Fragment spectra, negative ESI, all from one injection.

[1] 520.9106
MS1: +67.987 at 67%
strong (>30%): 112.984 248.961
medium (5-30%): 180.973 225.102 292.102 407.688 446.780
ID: Likely inorganic or metal-containing ion. Confidence 0.80. Eluted at 7.4 min. Collision energy 25.

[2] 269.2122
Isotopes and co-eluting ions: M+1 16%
strong (>30%): 269.212 [C16H29O3- (precursor)]
medium (5-30%): 111.044 225.222 [C15H29O- loss of CO2]
ID: The ion is C16H29O3-. This scan alone may not settle the call. Confidence 0.92. Eluted at 7.3 min. Collision energy 25.

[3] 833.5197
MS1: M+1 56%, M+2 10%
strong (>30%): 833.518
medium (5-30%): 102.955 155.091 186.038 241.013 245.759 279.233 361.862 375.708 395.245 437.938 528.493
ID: Ion formula probably C43H78O13P-. Eluted at 7.4 min. Collision energy 25.

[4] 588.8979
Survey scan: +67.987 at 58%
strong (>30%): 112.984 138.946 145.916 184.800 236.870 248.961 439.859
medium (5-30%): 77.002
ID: Likely inorganic or metal-containing ion. Confidence 0.65. Eluted at 7.4 min. Collision energy 25.

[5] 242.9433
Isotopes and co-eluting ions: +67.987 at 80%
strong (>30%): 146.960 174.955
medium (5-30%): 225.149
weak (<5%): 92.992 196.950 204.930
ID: Likely inorganic or metal-containing ion. This scan alone may not settle the call. Confidence 0.78. Eluted at 7.5 min. Collision energy 25.

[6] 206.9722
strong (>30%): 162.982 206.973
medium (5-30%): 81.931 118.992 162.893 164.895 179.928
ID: Likely inorganic or metal-containing ion. Confidence 0.80. Eluted at 7.3 min. Collision energy 25.

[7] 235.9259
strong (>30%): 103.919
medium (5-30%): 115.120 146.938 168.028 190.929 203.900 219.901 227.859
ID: Likely inorganic or metal-containing ion. Confidence 0.65. Eluted at 7.4 min. Collision energy 25.

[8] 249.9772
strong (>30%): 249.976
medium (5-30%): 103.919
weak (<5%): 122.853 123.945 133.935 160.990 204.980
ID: Likely inorganic or metal-containing ion. Confidence 0.80. Eluted at 7.5 min. Collision energy 25.

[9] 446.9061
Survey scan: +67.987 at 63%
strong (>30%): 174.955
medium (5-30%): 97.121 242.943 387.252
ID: Likely inorganic or metal-containing ion. Confidence 0.65. Eluted at 7.5 min. Collision energy 25.

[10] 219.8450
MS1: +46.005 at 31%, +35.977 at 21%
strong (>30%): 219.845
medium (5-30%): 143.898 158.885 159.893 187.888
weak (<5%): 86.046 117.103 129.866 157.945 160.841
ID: Likely inorganic or metal-containing ion. Confidence 0.80. Eluted at 7.4 min. Collision energy 25.

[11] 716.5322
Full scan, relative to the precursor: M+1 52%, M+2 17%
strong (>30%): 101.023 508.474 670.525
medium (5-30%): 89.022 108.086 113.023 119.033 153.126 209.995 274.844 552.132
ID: The ion is C39H74NO10-. Eluted at 7.4 min. Collision energy 25.

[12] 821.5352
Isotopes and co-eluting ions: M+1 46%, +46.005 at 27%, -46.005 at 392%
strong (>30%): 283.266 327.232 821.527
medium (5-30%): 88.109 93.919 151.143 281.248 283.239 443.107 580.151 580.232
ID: The ion is C46H78O10P-. Eluted at 7.5 min. Collision energy 25.

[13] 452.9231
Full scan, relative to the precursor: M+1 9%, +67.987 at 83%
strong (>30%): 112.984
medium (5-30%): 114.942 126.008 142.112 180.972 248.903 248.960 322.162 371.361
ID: Likely inorganic or metal-containing ion. Confidence 0.80. Eluted at 7.4 min. Collision energy 25.

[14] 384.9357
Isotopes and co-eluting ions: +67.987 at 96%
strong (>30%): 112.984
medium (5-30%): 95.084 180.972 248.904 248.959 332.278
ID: Likely salt cluster ion: C6O6F9Na2-. Confidence 0.96. Eluted at 7.5 min. Collision energy 25.

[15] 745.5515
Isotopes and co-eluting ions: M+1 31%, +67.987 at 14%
strong (>30%): 685.529 [C38H74N2O6P- loss of C2H4O2]
medium (5-30%): 168.042 [C8H8O4-•] 284.054 [C8H15NO8P-] 598.557
ID: A weak lead: PE-Cer 36:2;O2, C38H75N2O6P, [M+CH3COO]-. This scan alone may not settle the call. Confidence 0.55. Eluted at 7.4 min. Collision energy 25.

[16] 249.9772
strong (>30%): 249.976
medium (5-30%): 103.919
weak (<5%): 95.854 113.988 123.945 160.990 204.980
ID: Likely inorganic or metal-containing ion. Confidence 0.80. Eluted at 7.4 min. Collision energy 25.

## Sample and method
Organism or sample type: Homo sapiens
Mass spectrometer: Thermo Q Exactive Orbitrap
Preparation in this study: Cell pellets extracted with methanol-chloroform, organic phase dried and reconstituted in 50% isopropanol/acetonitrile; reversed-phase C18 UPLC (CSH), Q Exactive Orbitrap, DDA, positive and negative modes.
Material: renal cancer cells
Strain: RCC4
Genotype: STBD1 knockdown (shSTBD1)
Extract: methanol-chloroform lipid extraction
Method: negative ion mode
Medium: DMEM with 10% fetal bovine serum
Title: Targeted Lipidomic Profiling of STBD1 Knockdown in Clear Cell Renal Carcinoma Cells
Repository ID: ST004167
